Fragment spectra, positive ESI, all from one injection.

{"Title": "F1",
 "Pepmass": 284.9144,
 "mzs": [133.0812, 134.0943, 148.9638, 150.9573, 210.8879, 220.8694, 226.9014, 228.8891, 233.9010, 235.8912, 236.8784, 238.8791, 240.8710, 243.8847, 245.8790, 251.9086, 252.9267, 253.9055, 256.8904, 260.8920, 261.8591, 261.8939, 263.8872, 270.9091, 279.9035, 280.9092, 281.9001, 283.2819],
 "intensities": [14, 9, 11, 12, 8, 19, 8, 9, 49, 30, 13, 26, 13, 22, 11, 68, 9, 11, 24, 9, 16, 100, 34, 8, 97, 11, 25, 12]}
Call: Reads as inorganic or metal-containing ion. A better scan would help confirm this. Confidence 0.78. Eluted at 6.6 min.

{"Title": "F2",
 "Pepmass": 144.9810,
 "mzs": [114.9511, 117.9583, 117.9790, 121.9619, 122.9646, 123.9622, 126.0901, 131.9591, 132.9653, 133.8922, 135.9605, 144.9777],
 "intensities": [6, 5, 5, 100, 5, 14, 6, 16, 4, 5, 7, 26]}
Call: Reads as inorganic or metal-containing ion. Confidence 0.80. Eluted at 6.7 min.

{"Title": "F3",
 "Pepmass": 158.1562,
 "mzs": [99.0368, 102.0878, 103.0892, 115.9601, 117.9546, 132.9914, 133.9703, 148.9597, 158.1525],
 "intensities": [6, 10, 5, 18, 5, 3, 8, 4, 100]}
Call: Reads as inorganic or metal-containing ion. A better scan would help confirm this. Confidence 0.52. Eluted at 6.7 min.

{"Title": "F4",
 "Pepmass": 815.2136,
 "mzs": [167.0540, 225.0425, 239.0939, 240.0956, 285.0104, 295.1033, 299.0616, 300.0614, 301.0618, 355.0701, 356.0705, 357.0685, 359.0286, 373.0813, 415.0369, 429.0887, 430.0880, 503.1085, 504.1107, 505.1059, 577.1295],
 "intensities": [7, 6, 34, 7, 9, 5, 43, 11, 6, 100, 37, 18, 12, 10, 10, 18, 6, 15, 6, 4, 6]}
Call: Reads as siloxane background ion. Confidence 0.95. Eluted at 6.8 min.

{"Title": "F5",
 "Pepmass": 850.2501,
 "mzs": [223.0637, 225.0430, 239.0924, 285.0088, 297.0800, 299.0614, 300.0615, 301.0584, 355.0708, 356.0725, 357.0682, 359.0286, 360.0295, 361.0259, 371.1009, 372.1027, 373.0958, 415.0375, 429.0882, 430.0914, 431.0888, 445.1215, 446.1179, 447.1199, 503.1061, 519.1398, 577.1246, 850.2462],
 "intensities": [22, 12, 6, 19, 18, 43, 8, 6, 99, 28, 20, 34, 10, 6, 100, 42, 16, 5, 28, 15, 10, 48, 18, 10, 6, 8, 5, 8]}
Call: Reads as siloxane background ion. Confidence 0.95. Eluted at 6.8 min.

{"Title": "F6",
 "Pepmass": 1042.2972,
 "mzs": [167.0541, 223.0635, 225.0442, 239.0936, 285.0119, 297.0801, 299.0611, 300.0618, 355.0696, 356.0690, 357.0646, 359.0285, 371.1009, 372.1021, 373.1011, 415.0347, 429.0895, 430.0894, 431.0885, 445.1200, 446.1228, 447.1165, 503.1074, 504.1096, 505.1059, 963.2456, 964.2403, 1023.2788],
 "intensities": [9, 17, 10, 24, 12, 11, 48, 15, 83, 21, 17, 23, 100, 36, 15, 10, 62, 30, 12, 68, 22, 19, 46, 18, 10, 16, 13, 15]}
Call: Reads as siloxane background ion. Confidence 0.95. Eluted at 6.9 min.

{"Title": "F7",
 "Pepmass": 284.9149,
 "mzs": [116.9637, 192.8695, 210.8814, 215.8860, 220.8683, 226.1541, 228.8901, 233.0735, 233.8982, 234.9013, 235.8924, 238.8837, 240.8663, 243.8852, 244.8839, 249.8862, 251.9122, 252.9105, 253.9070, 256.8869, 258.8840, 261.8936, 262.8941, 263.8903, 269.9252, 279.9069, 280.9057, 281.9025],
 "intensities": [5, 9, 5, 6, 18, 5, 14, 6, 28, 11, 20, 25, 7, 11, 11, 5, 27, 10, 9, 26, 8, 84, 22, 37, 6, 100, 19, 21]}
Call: Reads as inorganic or metal-containing ion. Confidence 0.80. Eluted at 7.0 min.

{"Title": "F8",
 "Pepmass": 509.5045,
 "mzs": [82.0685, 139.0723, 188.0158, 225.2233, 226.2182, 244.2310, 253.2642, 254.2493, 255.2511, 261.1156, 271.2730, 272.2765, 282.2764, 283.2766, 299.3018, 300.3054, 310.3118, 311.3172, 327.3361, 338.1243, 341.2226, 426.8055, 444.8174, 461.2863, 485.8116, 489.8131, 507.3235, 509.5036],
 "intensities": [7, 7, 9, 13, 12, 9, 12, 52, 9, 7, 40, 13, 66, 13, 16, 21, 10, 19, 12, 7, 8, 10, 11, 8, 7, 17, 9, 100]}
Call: The ion is C32H65N2O2+. A better scan would help confirm this. Eluted at 7.1 min.

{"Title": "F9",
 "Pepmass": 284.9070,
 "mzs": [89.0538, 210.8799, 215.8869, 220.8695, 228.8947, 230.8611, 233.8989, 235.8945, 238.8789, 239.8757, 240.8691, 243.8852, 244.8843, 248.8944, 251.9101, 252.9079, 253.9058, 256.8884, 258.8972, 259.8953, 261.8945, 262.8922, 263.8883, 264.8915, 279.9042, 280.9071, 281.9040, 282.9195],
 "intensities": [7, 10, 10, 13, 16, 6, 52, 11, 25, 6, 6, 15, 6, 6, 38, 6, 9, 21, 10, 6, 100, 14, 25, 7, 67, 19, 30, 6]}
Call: Reads as inorganic or metal-containing ion. Confidence 0.80. Eluted at 7.1 min.

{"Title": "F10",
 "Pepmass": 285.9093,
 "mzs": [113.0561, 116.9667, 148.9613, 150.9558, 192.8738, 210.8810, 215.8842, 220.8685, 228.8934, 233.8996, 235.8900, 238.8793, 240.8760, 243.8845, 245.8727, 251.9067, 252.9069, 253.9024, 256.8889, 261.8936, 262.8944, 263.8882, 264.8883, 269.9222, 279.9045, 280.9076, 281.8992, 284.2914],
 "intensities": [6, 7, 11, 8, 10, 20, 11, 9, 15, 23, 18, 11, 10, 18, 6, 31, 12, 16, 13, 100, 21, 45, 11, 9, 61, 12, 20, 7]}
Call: Reads as inorganic or metal-containing ion. Confidence 0.80. Eluted at 7.2 min.

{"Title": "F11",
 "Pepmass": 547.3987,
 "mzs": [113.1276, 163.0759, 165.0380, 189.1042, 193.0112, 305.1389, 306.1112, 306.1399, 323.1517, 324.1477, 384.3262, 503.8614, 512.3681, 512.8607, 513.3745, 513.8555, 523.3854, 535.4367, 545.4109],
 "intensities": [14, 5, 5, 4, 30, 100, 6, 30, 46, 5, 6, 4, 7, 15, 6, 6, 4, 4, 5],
 "ion": ["", "C10H11O2+", "C5H9O6+", "", "C9H5O5+", "C17H21O5+", "", "", "", "", "", "", "", "", "", "", "", "", ""]}
Call: Likely formula C33H54O6 ([M+H]+, ion C33H55O6+). A better scan would help confirm this. Confidence 0.82. Eluted at 7.2 min.
Ranked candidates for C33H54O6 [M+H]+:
  0.31 Tris(2-ethylhexyl)trimellitate, CCCCC(CC)COC(=O)c1ccc(C(=O)OCC(CC)CCCC)c(C(=O)OCC(CC)CCCC)c1
  0.15 trioctyl benzene-1,2,4-tricarboxylate, CCCCCCCCOC(=O)c1ccc(C(=O)OCCCCCCCC)c(C(=O)OCCCCCCCC)c1
  0.09 tris(2-methylheptyl) benzene-1,2,4-tricarboxylate, CCCCCC(C)COC(=O)c1ccc(C(=O)OCC(C)CCCCC)c(C(=O)OCC(C)CCCCC)c1
  0.03 trioctan-2-yl benzene-1,2,4-tricarboxylate, CCCCCCC(C)OC(=O)c1ccc(C(=O)OC(C)CCCCCC)c(C(=O)OC(C)CCCCCC)c1
  0.42 none of these

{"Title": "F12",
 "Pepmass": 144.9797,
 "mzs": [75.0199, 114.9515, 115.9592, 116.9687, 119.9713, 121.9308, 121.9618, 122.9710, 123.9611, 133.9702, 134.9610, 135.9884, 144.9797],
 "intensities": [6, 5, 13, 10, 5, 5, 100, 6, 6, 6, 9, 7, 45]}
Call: Reads as inorganic or metal-containing ion. Confidence 0.80. Eluted at 7.2 min.

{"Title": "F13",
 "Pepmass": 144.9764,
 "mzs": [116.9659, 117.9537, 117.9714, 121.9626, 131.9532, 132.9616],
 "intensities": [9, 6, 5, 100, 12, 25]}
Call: Reads as inorganic or metal-containing ion. A better scan would help confirm this. Confidence 0.76. Eluted at 7.2 min.

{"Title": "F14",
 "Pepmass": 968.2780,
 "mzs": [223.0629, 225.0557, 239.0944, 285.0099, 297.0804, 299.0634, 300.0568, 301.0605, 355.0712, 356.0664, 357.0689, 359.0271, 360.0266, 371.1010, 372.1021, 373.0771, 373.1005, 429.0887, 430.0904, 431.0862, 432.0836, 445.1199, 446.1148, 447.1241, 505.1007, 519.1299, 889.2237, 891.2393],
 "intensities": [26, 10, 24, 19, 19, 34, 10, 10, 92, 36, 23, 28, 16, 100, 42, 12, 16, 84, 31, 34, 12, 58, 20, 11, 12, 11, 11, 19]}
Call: Reads as siloxane background ion. Confidence 0.95. Eluted at 7.3 min.

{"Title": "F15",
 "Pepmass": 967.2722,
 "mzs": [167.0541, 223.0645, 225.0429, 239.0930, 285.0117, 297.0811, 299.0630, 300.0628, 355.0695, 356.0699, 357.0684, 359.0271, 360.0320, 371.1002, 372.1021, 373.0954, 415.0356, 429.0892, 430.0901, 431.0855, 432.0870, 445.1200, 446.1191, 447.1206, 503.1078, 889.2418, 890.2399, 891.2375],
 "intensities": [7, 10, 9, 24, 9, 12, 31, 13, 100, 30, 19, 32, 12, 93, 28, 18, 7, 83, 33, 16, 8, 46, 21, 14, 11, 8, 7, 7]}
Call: Reads as siloxane background ion. Confidence 0.95. Eluted at 7.3 min.

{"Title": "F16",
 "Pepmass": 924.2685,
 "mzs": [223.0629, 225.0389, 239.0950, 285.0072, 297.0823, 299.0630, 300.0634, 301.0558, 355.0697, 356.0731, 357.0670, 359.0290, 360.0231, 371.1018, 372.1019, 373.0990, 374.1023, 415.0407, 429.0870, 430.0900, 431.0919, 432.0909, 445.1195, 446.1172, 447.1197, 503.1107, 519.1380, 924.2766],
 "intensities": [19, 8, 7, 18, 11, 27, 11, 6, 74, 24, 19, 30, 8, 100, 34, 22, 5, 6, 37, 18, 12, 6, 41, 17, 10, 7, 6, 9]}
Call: Reads as siloxane background ion. Confidence 0.95. Eluted at 7.3 min.

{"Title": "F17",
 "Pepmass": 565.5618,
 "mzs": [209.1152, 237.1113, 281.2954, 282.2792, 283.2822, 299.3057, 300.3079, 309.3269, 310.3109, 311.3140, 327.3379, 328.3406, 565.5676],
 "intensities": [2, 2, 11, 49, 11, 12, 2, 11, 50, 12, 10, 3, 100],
 "ion": ["", "", "C18H37N2+", "C18H36NO+", "", "C18H39N2O+", "", "C20H41N2+", "C20H40NO+", "", "C20H43N2O+", "", "C36H73N2O2+ (precursor)"]}
Call: [M+H]+ of C36H72N2O2; probably N-[2-(hexadecanoylamino)ethyl]octadecanamide, CCCCCCCCCCCCCCCCCC(=O)NCCNC(=O)CCCCCCCCCCCCCCC or a near isomer. Likely class: Fatty Acyls. Confidence 0.73. Eluted at 7.4 min.
Ranked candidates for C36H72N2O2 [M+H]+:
  0.73 N-[2-(hexadecanoylamino)ethyl]octadecanamide, CCCCCCCCCCCCCCCCCC(=O)NCCNC(=O)CCCCCCCCCCCCCCC
  0.27 none of these

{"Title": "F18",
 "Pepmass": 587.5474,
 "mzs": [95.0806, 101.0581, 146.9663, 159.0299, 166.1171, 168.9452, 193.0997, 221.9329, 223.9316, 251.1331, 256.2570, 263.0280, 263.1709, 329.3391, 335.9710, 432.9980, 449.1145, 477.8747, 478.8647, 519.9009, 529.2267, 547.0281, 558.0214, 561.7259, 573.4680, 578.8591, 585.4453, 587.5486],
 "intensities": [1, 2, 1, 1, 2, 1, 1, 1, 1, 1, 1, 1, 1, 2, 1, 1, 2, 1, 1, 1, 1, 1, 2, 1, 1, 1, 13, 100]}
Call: The ion is C36H72N2NaO2+. This ion alone may not settle the call. Eluted at 7.4 min.

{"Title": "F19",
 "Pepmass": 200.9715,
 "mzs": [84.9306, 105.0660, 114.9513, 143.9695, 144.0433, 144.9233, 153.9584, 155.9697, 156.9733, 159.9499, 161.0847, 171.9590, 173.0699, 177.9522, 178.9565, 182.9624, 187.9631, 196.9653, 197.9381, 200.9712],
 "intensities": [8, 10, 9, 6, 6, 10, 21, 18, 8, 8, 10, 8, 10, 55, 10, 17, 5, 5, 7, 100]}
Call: Reads as inorganic or metal-containing ion. A better scan would help confirm this. Confidence 0.78. Eluted at 7.4 min.

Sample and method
Source: Homo sapiens
Acquired on: maXis
Run details: run type: standard
Dataset: DrugMetabolism
Repository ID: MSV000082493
